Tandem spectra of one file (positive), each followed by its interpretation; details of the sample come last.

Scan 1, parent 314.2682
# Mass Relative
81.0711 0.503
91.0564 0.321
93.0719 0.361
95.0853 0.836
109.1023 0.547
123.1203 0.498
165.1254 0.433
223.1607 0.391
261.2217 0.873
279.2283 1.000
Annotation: The ion is C18H36NO3+. Retention 5.7 min.

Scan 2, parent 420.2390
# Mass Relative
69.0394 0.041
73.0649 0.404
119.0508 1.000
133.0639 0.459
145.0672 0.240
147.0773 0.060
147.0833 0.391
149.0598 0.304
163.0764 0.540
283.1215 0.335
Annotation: Tentative composition C23H34NO6+. A better scan would help confirm this. Some main peaks are unassigned, so the spectrum may be mixed. Retention 5.6 min.

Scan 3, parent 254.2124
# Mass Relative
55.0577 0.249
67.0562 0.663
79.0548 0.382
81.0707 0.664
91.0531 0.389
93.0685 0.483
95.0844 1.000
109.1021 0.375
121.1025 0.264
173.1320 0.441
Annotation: The ion is C15H28NO2+. A better scan would help confirm this. Retention 5.7 min.

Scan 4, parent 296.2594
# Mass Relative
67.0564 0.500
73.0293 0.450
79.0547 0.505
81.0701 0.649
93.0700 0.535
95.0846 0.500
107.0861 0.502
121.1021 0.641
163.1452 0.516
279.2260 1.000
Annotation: Tentative composition C18H34NO2+. Retention 5.6 min.
Fragment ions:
- 121.1021 = C9H13+
- 107.0861 = C8H11+
- 95.0846 = C7H11+
- 93.0700 = C7H9+
- 81.0701 = C6H9+
- 79.0547 = C6H7+
- 73.0293 = C3H5O2+

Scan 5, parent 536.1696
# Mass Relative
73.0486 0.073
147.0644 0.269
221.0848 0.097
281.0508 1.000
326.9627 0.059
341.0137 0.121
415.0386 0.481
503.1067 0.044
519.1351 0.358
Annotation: Reads as siloxane background ion. Retention 5.6 min.

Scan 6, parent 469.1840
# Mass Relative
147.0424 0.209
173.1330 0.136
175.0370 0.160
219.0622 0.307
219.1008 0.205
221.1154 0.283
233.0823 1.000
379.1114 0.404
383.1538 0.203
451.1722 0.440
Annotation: Neutral losses: H2O to 451.1722. By mass alone: 173.1330 C13H17+. Retention 5.6 min.

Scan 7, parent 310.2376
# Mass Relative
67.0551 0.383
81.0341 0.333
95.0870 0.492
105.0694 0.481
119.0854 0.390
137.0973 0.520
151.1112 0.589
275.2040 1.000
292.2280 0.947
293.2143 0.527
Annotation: The ion is C18H32NO3+. Retention 5.6 min.

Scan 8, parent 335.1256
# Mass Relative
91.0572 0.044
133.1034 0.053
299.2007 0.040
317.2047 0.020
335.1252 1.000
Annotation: The ion is C19H20NaO4+. Another ion of the same compound would help confirm this. Retention 5.6 min.

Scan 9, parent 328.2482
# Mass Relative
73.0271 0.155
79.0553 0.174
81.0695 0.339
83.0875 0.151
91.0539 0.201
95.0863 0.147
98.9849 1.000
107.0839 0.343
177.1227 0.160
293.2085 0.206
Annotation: Tentative composition C18H34NO4+. Some main peaks are unassigned, so the spectrum may be mixed. Retention 5.6 min.

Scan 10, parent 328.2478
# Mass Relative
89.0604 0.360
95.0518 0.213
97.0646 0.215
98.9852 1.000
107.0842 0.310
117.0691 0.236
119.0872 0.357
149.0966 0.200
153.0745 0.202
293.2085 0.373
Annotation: The ion is C18H34NO4+. A better scan would help confirm this. Some main peaks are unassigned, so the spectrum may be mixed. Retention 5.7 min.

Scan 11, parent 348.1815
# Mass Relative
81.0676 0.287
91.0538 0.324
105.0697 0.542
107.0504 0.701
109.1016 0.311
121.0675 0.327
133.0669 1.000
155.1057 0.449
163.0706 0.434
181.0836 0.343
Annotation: The ion is C19H26NO5+. A better scan would help confirm this. Some main peaks are unassigned, so the spectrum may be mixed. Retention 5.7 min.

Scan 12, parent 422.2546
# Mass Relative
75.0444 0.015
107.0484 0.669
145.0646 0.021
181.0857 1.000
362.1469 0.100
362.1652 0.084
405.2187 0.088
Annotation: Tentative composition C23H36NO6+. Retention 5.6 min.
Fragment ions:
- 181.0857 = C10H13O3+
- 107.0484 = C7H7O+

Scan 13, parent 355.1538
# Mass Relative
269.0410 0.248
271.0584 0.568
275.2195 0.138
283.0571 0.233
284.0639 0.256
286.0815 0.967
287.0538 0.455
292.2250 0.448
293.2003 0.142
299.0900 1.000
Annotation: [M+H]+ of C21H22O5; best candidate, uncertain: Gancaonin I, COc1cc2oc(-c3ccc(O)cc3O)cc2c(OC)c1CC=C(C)C. Retention 5.7 min.

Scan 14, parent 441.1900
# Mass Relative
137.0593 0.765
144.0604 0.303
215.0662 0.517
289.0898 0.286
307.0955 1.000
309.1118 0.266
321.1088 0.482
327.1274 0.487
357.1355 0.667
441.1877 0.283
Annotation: Likely formula C25H28O7 ([M+H]+, ion C25H29O7+). A better scan would help confirm this. Retention 5.7 min.
Fragment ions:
- 441.1877 = C25H29O7+ (precursor)
- 357.1355 = C20H21O6+
- 309.1118 = C19H17O4+
- 307.0955 = C19H15O4+
- 137.0593 = C8H9O2+
Chance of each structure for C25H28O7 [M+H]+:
- COc1cc(C2Oc3c(OC)cc(C=CC=O)cc3C2COC(=O)CC(C)C)ccc1O (31%)
- other (69%)

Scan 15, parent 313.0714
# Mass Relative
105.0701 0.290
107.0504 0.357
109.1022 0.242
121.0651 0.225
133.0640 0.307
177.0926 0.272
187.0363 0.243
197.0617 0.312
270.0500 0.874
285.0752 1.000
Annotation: Likely formula C17H12O6 ([M+H]+, ion C17H13O6+). Retention 5.6 min.

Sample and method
Source given for the study: unidentified soil organisms
Instrument: TripleTOF 5600
Study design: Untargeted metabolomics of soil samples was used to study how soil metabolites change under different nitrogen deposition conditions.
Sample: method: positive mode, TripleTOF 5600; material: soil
Data set: Nitrogen deposition soil samples
